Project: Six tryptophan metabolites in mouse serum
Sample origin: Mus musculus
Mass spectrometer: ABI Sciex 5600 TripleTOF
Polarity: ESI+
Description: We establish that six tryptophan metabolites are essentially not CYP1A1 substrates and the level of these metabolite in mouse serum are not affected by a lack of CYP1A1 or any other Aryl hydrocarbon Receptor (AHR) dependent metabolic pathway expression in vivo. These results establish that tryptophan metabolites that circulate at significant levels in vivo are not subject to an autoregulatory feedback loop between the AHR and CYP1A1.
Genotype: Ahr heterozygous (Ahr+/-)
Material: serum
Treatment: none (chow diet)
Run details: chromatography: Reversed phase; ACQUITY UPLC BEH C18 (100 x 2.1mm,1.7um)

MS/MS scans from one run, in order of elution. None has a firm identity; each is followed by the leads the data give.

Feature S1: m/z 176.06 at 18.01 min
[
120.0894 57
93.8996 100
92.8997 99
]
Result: Likely inorganic or metal-containing ion. This scan alone may not settle the call.

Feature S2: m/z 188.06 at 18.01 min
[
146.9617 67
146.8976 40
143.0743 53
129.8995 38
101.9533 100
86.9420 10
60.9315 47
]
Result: Likely inorganic or metal-containing ion. This scan alone may not settle the call.

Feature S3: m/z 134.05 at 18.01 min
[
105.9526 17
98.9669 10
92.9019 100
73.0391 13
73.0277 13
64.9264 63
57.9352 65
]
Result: Likely inorganic or metal-containing ion.

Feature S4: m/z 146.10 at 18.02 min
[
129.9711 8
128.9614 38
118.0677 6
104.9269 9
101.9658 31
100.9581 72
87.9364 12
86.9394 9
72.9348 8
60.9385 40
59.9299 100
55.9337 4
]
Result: Likely inorganic or metal-containing ion.

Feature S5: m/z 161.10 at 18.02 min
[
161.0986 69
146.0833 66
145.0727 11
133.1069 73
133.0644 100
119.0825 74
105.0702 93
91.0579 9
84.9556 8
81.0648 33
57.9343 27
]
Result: No confident formula. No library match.

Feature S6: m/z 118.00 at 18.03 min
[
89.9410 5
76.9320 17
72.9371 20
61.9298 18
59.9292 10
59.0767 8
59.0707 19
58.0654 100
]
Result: Likely inorganic or metal-containing ion. This scan alone may not settle the call.

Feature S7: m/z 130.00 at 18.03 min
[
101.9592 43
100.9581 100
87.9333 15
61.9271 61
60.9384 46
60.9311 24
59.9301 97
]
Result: Likely inorganic or metal-containing ion.

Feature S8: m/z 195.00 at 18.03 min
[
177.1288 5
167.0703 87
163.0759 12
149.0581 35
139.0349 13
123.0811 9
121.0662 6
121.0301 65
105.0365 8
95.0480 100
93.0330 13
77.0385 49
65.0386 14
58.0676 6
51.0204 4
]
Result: No confident formula. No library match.

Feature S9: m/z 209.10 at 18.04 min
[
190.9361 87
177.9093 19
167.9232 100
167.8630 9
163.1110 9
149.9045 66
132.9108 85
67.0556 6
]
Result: Likely inorganic or metal-containing ion. This scan alone may not settle the call.

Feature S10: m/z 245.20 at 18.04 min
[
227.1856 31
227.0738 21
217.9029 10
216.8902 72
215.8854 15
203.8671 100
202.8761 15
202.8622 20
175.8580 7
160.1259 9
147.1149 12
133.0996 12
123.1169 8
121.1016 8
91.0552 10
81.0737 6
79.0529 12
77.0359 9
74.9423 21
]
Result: Likely inorganic or metal-containing ion. This scan alone may not settle the call.

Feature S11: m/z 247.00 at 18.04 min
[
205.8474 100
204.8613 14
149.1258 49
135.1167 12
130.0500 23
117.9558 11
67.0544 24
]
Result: Likely inorganic or metal-containing ion. This scan alone may not settle the call.

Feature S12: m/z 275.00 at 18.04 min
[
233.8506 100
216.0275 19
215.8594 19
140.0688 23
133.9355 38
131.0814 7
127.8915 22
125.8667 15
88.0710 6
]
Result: Likely inorganic or metal-containing ion. This scan alone may not settle the call.

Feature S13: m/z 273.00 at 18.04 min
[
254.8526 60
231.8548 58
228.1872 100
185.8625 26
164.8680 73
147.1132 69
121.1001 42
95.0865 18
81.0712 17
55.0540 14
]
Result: By mass alone: 55.0540 C4H7+. No confident formula. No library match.

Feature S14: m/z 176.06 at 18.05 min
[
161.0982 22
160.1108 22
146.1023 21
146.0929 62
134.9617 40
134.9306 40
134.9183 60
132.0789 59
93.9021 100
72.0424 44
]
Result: Likely inorganic or metal-containing ion. This scan alone may not settle the call.

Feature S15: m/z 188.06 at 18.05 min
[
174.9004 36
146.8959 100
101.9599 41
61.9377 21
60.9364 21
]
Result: Likely inorganic or metal-containing ion. This scan alone may not settle the call.

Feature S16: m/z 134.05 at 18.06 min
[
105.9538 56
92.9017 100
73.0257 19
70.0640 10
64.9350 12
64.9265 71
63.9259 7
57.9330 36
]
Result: Likely inorganic or metal-containing ion.

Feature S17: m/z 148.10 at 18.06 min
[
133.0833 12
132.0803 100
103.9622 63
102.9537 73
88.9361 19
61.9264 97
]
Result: Likely inorganic or metal-containing ion.

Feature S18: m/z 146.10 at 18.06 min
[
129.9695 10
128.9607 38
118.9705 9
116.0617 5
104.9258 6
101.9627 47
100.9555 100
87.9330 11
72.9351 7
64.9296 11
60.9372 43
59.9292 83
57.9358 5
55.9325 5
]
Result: Likely inorganic or metal-containing ion.

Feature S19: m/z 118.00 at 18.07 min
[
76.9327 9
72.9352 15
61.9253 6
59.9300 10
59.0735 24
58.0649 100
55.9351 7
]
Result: Likely inorganic or metal-containing ion. This scan alone may not settle the call.
